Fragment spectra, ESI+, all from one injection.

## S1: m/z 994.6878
{255.2317;100 [C16H31O2+] 89.0597;29 [C4H9O2+] 133.0859;15 256.2349;7 87.0441;6 [C4H7O2+]}
ID: [M+NH4]+ of C48H96O19; a weak lead is CCCCCCCCCCCCCC(=O)OCCOCCOCCOCCOCCOCCOCCOCCOCCOCCOCCOCCOCCOCCOCCOCCOCCO or something close to it. Retention time: 425 s.
Candidates for C48H96O19 [M+NH4]+, with the chance of each: CCCCCCCCCCCCCC(=O)OCCOCCOCCOCCOCCOCCOCCOCCOCCOCCOCCOCCOCCOCCOCCOCCOCCO 0.69; something else 0.31

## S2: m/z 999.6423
{89.0597;100 [C4H9O2+] 87.0441;66 [C4H7O2+] 133.0860;47 79.0542;28 [C6H7+] 107.0855;24 [C8H11+] 81.0700;23 [C6H9+] 91.0541;22 [C7H7+] 73.0287;22 [C3H5O2+] 105.0696;22 [C8H9+] 93.0698;22 [C7H9+] 145.1011;20 [C11H13+] 133.1011;19 71.0857;19 [C5H11+] 129.0697;19 [C10H9+] 119.0854;19 [C9H11+] 117.0697;18 [C9H9+] 95.0854;18 [C7H11+] 159.1164;17 [C12H15+]}
ID: [M+Na]+ of C48H96O19; a weak lead is CCCCCCCCCCCCCC(=O)OCCOCCOCCOCCOCCOCCOCCOCCOCCOCCOCCOCCOCCOCCOCCOCCOCCO or something close to it. Another ion of the same compound would help confirm this. Retention time: 425 s.

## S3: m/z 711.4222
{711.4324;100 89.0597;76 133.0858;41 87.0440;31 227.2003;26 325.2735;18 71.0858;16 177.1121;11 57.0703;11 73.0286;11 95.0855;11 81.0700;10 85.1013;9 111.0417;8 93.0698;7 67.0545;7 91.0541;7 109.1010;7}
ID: Small ions: 109.1010 C8H13+, 95.0855 C7H11+, 93.0698 C7H9+, 91.0541 C7H7+, 89.0597 C4H9O2+, 87.0440 C4H7O2+, 85.1013 C6H13+, 81.0700 C6H9+, 73.0286 C3H5O2+, 71.0858 C5H11+, 67.0545 C5H7+, 57.0703 C4H9+. Often a marker: 89.0597 (polyethylene glycol unit); isomers are possible. Formula: undetermined. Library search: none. Retention time: 425 s.

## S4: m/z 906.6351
{255.2315;100 [C16H31O2+] 89.0597;27 [C4H9O2+] 133.0858;14 256.2348;7 87.0440;5 [C4H7O2+]}
ID: [M+NH4]+ of C44H88O17; probably CCCCCCCCCCCCCC(=O)OCCOCCOCCOCCOCCOCCOCCOCCOCCOCCOCCOCCOCCOCCOCCO or a near isomer. Likely class: Fatty Acyls. Retention time: 427 s.
Candidates for C44H88O17 [M+NH4]+, with the chance of each: CCCCCCCCCCCCCC(=O)OCCOCCOCCOCCOCCOCCOCCOCCOCCOCCOCCOCCOCCOCCOCCO 0.77; something else 0.23

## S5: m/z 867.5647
{867.5651;100 [C42H84NaO16+ precursor] 89.0597;27 [C4H9O2+] 133.0856;15 87.0441;12 [C4H7O2+] 256.2347;12 255.2320;9 [C16H31O2+] 257.2388;8 639.3563;7 [C28H56NaO14+] 71.0858;6 [C5H11+] 258.2408;4 91.0542;4 [C7H7+] 73.0286;3 [C3H5O2+] 95.0858;3 [C7H11+] 133.1014;3 85.1014;2 [C6H13+] 57.0704;2 [C4H9+] 81.0700;2 [C6H9+] 90.0629;2}
ID: [M+Na]+ of C42H84O16; a weak lead is CCCCCCCCCCCCCC(=O)OCCOCCOCCOCCOCCOCCOCCOCCOCCOCCOCCOCCOCCOCCO or something close to it. Another ion of the same compound would help confirm this. Retention time: 427 s.

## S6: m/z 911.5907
{89.0597;100 [C4H9O2+] 87.0440;64 [C4H7O2+] 911.5930;53 [C44H88NaO17+ precursor] 133.0858;51 91.0543;25 [C7H7+] 81.0702;24 [C6H9+] 79.0543;22 [C6H7+] 95.0855;22 [C7H11+] 67.0546;22 [C5H7+] 105.0699;20 [C8H9+] 71.0858;20 [C5H11+] 133.1012;20 93.0700;19 [C7H9+] 119.0852;18 [C9H11+] 117.0695;16 [C9H9+] 73.0285;16 [C3H5O2+] 177.1119;15 [C8H17O4+] 256.2343;15}
ID: [M+Na]+ of C44H88O17; probably CCCCCCCCCCCCCC(=O)OCCOCCOCCOCCOCCOCCOCCOCCOCCOCCOCCOCCOCCOCCOCCO or a near isomer. Another ion of the same compound would help confirm this. Retention time: 427 s.

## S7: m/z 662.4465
{73.0286;100 [C3H5O2+] 89.0596;45 [C4H9O2+] 71.0857;32 [C5H11+] 133.0858;28 291.2311;22 [C19H31O2+] 85.1012;21 [C6H13+] 247.2053;19 [C17H27O+] 87.0440;19 [C4H7O2+] 121.0647;18 [C8H9O+] 57.0703;16 [C4H9+] 285.2569;14 [C21H33+] 165.0909;10 [C10H13O2+] 147.0804;10 [C10H11O+] 95.0854;9 [C7H11+] 93.0698;8 [C7H9+] 81.0699;8 [C6H9+] 177.1120;8 [C8H17O4+] 121.1010;7 [C9H13+]}
ID: [M+NH4]+ of C34H60O11; a weak lead is CCCCCCCCCc1ccc(OCCOCCOCCOCCOCCOCCOCCOCCOCCC(=O)O)cc1 or something close to it. Retention time: 428 s.
Candidates for C34H60O11 [M+NH4]+, with the chance of each: CCCCCCCCCc1ccc(OCCOCCOCCOCCOCCOCCOCCOCCOCCC(=O)O)cc1 0.35; CCCCCCCCCc1ccc(OCCOCCOCCOCCOCCOCCOCCOCCOCC(=O)OC)cc1 0.07; something else 0.58

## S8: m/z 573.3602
{573.3611;100 [C28H54NaO10+ precursor] 89.0597;26 [C4H9O2+] 73.0286;14 [C3H5O2+] 133.0858;14 71.0858;8 [C5H11+] 87.0441;6 [C4H7O2+] 57.0703;6 [C4H9+] 85.1012;5 [C6H13+] 177.1120;5 [C8H17O4+] 121.0647;4 [C8H9O+] 291.2311;3 [C19H31O2+] 247.2058;3 [C17H27O+] 81.0700;3 [C6H9+] 95.0855;3 [C7H11+] 165.0910;3 [C10H13O2+] 80.0546;2 121.1012;2 [C9H13+] 317.2837;2}
ID: Likely formula C28H54O10 ([M+Na]+, ion C28H54NaO10+). Retention time: 428 s.

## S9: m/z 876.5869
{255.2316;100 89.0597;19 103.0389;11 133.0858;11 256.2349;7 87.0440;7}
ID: Small ions: 103.0389 C4H7O3+, 89.0597 C4H9O2+, 87.0440 C4H7O2+. Often a marker: 89.0597 (polyethylene glycol unit); isomers are possible. Formula: undetermined. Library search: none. Retention time: 429 s.

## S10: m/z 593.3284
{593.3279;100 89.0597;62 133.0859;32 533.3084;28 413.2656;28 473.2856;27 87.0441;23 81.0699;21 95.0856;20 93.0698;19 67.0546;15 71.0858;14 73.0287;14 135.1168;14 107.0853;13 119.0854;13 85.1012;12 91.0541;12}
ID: Precursor loses C2H4O2 to 533.3084, C6H12O6 to 413.2656. Small ions: 135.1168 C10H15+, 119.0854 C9H11+, 107.0853 C8H11+, 95.0856 C7H11+, 93.0698 C7H9+, 91.0541 C7H7+, 89.0597 C4H9O2+, 87.0441 C4H7O2+, 85.1012 C6H13+, 81.0699 C6H9+, 73.0287 C3H5O2+, 71.0858 C5H11+, 67.0546 C5H7+. Often a marker: 91.0541 (benzyl or tropylium), 89.0597 (polyethylene glycol unit); isomers are possible. Formula candidates: C30H50NaO10+, score 0.29. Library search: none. Retention time: 429 s.

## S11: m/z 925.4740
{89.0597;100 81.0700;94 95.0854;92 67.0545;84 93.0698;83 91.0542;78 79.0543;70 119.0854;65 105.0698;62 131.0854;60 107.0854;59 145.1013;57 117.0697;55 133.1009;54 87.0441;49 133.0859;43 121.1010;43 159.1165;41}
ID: Small ions: 159.1165 C12H15+, 145.1013 C11H13+, 131.0854 C10H11+, 121.1010 C9H13+, 119.0854 C9H11+, 117.0697 C9H9+, 107.0854 C8H11+, 105.0698 C8H9+, 95.0854 C7H11+, 93.0698 C7H9+, 91.0542 C7H7+, 89.0597 C4H9O2+, 87.0441 C4H7O2+, 81.0700 C6H9+, 79.0543 C6H7+, 67.0545 C5H7+. Often a marker: 91.0542 (benzyl or tropylium), 89.0597 (polyethylene glycol unit); isomers are possible. Formula: undetermined. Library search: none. Retention time: 429 s.

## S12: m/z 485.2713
{485.2707;100 [C21H37N6O7+ precursor] 101.0596;87 [C5H9O2+] 255.2316;53 [C16H31O2+] 89.0597;46 [C4H9O2+] 95.0853;30 [C7H11+] 81.0700;28 [C6H9+] 133.0858;27 87.0443;20 [C4H7O2+] 256.2349;19 59.0495;19 [C3H7O+] 57.0703;18 [C4H9+] 413.2516;17 [C18H33N6O5+ loss of C3H4O2] 121.1010;17 [C9H13+] 71.0858;16 [C5H11+] 109.1014;15 [C8H13+] 171.1382;14 [C10H19O2+] 93.0698;11 [C7H9+] 73.0288;11 [C3H5O2+]}
ID: Best ion formula, uncertain: C21H37N6O7+. The call may need more than this one scan. Retention time: 429 s.

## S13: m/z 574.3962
{73.0286;100 [C3H5O2+] 89.0597;73 [C4H9O2+] 71.0858;49 [C5H11+] 133.0859;42 121.0647;32 [C8H9O+] 85.1012;30 [C6H13+] 291.2313;27 [C19H31O2+] 57.0703;22 [C4H9+] 247.2054;22 [C17H27O+] 165.0910;20 [C10H13O2+] 87.0441;18 [C4H7O2+] 177.1124;12 [C8H17O4+] 147.0804;10 [C10H11O+] 403.2325;8 [C20H35O8+] 95.0855;8 [C7H11+] 317.2826;8 [C22H37O+] 81.0700;8 [C6H9+] 93.0699;8 [C7H9+]}
ID: [M+NH4]+ of C30H52O9; a weak lead is CCCCCCCCCc1ccc(OCCOCCOCCOCCOCCOCCOCCC(=O)O)cc1 or something close to it. Retention time: 429 s.
Candidates for C30H52O9 [M+NH4]+, with the chance of each: CCCCCCCCCc1ccc(OCCOCCOCCOCCOCCOCCOCCC(=O)O)cc1 0.21; CCCCCCCCCc1ccc(OCCOCCOCCOCCOCCOCCOCCOC=O)cc1 (in silico) 0.05; something else 0.74

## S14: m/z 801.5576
{255.2317;100 [C16H31O2+] 89.0597;26 [C4H9O2+] 133.0859;15 256.2349;7 87.0441;6 [C4H7O2+]}
ID: [M+H]+ of C40H80O15; probably CCCCCCCCCCCCCC(=O)OCCOCCOCCOCCOCCOCCOCCOCCOCCOCCOCCOCCOCCO or a near isomer. Retention time: 429 s.
Candidates for C40H80O15 [M+H]+, with the chance of each: CCCCCCCCCCCCCC(=O)OCCOCCOCCOCCOCCOCCOCCOCCOCCOCCOCCOCCOCCO 0.75; something else 0.25

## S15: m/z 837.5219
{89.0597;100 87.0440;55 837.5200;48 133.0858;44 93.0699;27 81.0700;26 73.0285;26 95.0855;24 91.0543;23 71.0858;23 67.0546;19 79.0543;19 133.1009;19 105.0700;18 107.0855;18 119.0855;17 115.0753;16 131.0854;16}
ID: Small ions: 131.0854 C10H11+, 119.0855 C9H11+, 115.0753 C6H11O2+, 107.0855 C8H11+, 105.0700 C8H9+, 95.0855 C7H11+, 93.0699 C7H9+, 91.0543 C7H7+, 89.0597 C4H9O2+, 87.0440 C4H7O2+, 81.0700 C6H9+, 79.0543 C6H7+, 73.0285 C3H5O2+, 71.0858 C5H11+, 67.0546 C5H7+. Often a marker: 91.0543 (benzyl or tropylium), 89.0597 (polyethylene glycol unit); isomers are possible. Formula: undetermined. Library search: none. Retention time: 430 s.

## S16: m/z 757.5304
{255.2317;100 [C16H31O2+] 89.0597;20 [C4H9O2+] 133.0859;11 256.2350;7}
ID: [M+H]+ of C38H76O14; probably CCCCCCCCCCCCCC(=O)OCCOCCOCCOCCOCCOCCOCCOCCOCCOCCOCCOCCO or a near isomer. Retention time: 430 s.
Candidates for C38H76O14 [M+H]+, with the chance of each: CCCCCCCCCCCCCC(=O)OCCOCCOCCOCCOCCOCCOCCOCCOCCOCCOCCOCCO 0.73; something else 0.27

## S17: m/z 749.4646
{749.4664;100 [C36H70NaO14+ precursor] 115.0753;71 [C6H11O2+] 89.0597;57 [C4H9O2+] 87.0441;54 [C4H7O2+] 311.2722;53 [C23H35+] 73.0287;49 [C3H5O2+] 95.0855;45 [C7H11+] 81.0700;37 [C6H9+] 119.0855;36 [C9H11+] 93.0698;36 [C7H9+] 133.0860;34 121.1011;32 [C9H13+] 107.0855;30 [C8H11+] 133.1011;29 131.0854;28 [C10H11+] 371.2947;27 [C25H39O2+] 145.1012;26 [C11H13+] 67.0546;26 [C5H7+]}
ID: Likely formula C36H70O14 ([M+Na]+, ion C36H70NaO14+). Another ion of the same compound would help confirm this. Retention time: 431 s.

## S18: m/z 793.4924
{793.4935;100 [C38H74NaO15+ precursor] 89.0597;98 [C4H9O2+] 87.0441;65 [C4H7O2+] 133.0859;58 73.0286;28 [C3H5O2+] 71.0857;25 [C5H11+] 115.0755;21 [C6H11O2+] 275.1091;17 [C10H20NaO7+] 81.0701;16 [C6H9+] 177.1120;16 [C8H17O4+] 85.1012;15 [C6H13+] 57.0703;14 [C4H9+] 95.0857;13 [C7H11+] 67.0546;11 [C5H7+] 93.0699;10 [C7H9+] 121.0648;10 [C8H9O+] 319.1367;10 [C12H24NaO8+] 91.0542;10 [C7H7+]}
ID: Likely formula C38H74O15 ([M+Na]+, ion C38H74NaO15+). Another ion of the same compound would help confirm this. Retention time: 431 s.

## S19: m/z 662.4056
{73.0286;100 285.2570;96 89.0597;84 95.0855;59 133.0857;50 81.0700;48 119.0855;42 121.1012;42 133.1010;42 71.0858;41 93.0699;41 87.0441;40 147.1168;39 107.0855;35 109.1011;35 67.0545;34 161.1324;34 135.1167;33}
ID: Small ions: 161.1324 C12H17+, 147.1168 C11H15+, 135.1167 C10H15+, 121.1012 C9H13+, 119.0855 C9H11+, 109.1011 C8H13+, 107.0855 C8H11+, 95.0855 C7H11+, 93.0699 C7H9+, 89.0597 C4H9O2+, 87.0441 C4H7O2+, 81.0700 C6H9+, 73.0286 C3H5O2+, 71.0858 C5H11+, 67.0545 C5H7+. Often a marker: 89.0597 (polyethylene glycol unit); isomers are possible. Formula: undetermined. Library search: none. Retention time: 431 s.

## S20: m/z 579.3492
{579.3469;100 [C30H52NaO9+ precursor] 89.0598;16 [C4H9O2+] 519.3291;9 [C28H48NaO7+ loss of C2H4O2] 133.0858;9 459.3091;6 87.0442;6 [C4H7O2+] 399.2875;6 [C24H40NaO3+] 81.0700;6 [C6H9+] 95.0855;6 [C7H11+] 109.1012;5 [C8H13+] 67.0545;4 [C5H7+] 121.1011;4 [C9H13+] 227.2005;4 [C14H27O2+] 111.0418;4 [C4H8NaO2+] 71.0857;4 [C5H11+] 135.1168;3 [C10H15+] 73.0286;3 [C3H5O2+] 107.0856;3 [C8H11+]}
ID: [M+Na]+ of C30H52O9; a weak lead is CCCCCCCCCc1ccc(OCCOCCOCCOCCOCCOCCOCCC(=O)O)cc1 or something close to it. Another ion of the same compound would help confirm this. Retention time: 431 s.

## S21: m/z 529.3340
{529.3354;100 [C26H50NaO9+ precursor] 89.0597;90 [C4H9O2+] 73.0286;78 [C3H5O2+] 71.0858;57 [C5H11+] 133.0859;55 121.0647;45 [C8H9O+] 85.1012;31 [C6H13+] 165.0911;29 [C10H13O2+] 291.2313;27 247.2055;25 [C17H27O+] 57.0703;25 [C4H9+] 359.2062;24 [C18H31O7+] 177.1123;14 [C8H17O4+] 147.0805;12 [C10H11O+] 87.0441;12 [C4H7O2+] 209.1172;12 [C12H17O3+] 485.3487;9 93.0698;8 [C7H9+]}
ID: Likely formula C26H50O9 ([M+Na]+, ion C26H50NaO9+). A better scan would help confirm this. Retention time: 432 s.

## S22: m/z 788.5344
{255.2316;100 [C16H31O2+] 89.0597;22 [C4H9O2+] 133.0858;13 103.0389;13 [C4H7O3+] 87.0441;8 [C4H7O2+] 256.2350;7 313.2365;4 [C18H33O4+]}
ID: Likely formula C38H74O15 ([M+NH4]+, ion C38H78NO15+). Retention time: 432 s.
Candidates for C38H74O15 [M+NH4]+, with the chance of each: CCCCCCCCCCCCCC(=O)OCCOCCOCCOCCOCCOCCOCCOCCOCCOCCOCCOCC(=O)O (in silico) 0.19; something else 0.81

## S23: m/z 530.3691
{73.0286;100 [C3H5O2+] 89.0597;86 71.0858;64 [C5H11+] 121.0647;55 [C8H9O+] 133.0859;54 165.0910;39 [C10H13O2+] 85.1012;38 [C6H13+] 359.2065;32 [C18H31O7+] 291.2312;31 [C19H31O2+] 247.2053;28 [C17H27O+] 57.0703;26 [C4H9+] 87.0441;14 [C4H7O2+] 209.1171;14 [C12H17O3+] 147.0804;14 [C10H11O+] 177.1121;14 485.3474;8 [C27H49O7+ loss of CH3NO] 530.3710;7 [C28H52NO8+ precursor] 93.0698;7 [C7H9+]}
ID: [M+NH4]+ of C28H48O8; a weak lead is CCCCCCCCc1ccc(OCCOCCOCCOCCOCCOCCOCC=O)cc1 or something close to it. Retention time: 432 s.

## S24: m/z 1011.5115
{91.0542;100 [C7H7+] 93.0699;95 [C7H9+] 79.0544;83 [C6H7+] 81.0700;79 [C6H9+] 95.0855;78 [C7H11+] 131.0855;76 [C10H11+] 67.0545;73 [C5H7+] 119.0853;66 [C9H11+] 105.0700;64 [C8H9+] 89.0598;58 [C4H9O2+] 145.1011;53 [C11H13+] 117.0697;50 [C9H9+] 133.1011;49 107.0853;47 [C8H11+] 121.1012;44 [C9H13+] 87.0441;40 [C4H7O2+] 159.1168;38 [C12H15+] 143.0853;34 [C11H11+]}
ID: Best ion formula, uncertain: C49H80NaO20+. Another ion of the same compound would help confirm this. Retention time: 433 s.

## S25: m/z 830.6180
{57.0339;100 [C3H5O+] 157.1223;43 [C9H17O2+] 59.0496;36 [C3H7O+] 99.0804;21 [C6H11O+] 115.0753;18 [C6H11O2+] 89.0596;15 [C4H9O2+] 227.2005;10 [C14H27O2+] 117.0909;10 [C6H13O2+] 81.0700;9 [C6H9+] 87.0441;7 [C4H7O2+] 133.0860;7 101.0961;6 [C6H13O+] 228.2035;5 447.3466;5 [C28H47O4+]}
ID: Best ion formula, uncertain: C42H88NO14+. Retention time: 434 s.
Candidates for C42H84O14 [M+NH4]+, with the chance of each: C=CCOCC(C)OCC(C)OCC(C)OCC(C)OCC(C)OCC(C)OCC(C)OCC(C)OCC(C)OCC(C)OCC(C)OCC(C)OCC(C)O (in silico) 0.08; C=CCOC(C)COC(C)COC(C)COC(C)COC(C)COC(C)COC(C)COC(C)COC(C)COC(C)COC(C)COC(C)COC(C)CO (in silico) 0.05; something else 0.87

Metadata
Source: Homo sapiens
Instrument: Q Exactive
Study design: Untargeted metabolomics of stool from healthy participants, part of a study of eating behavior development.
Sample: material: stool; method: C18 RP-UHPLC, Q Exactive, positive mode; clinical group: healthy; extract: ethanol-water (9:1)
Title: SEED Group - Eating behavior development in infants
Keywords: Metabolomics
Repository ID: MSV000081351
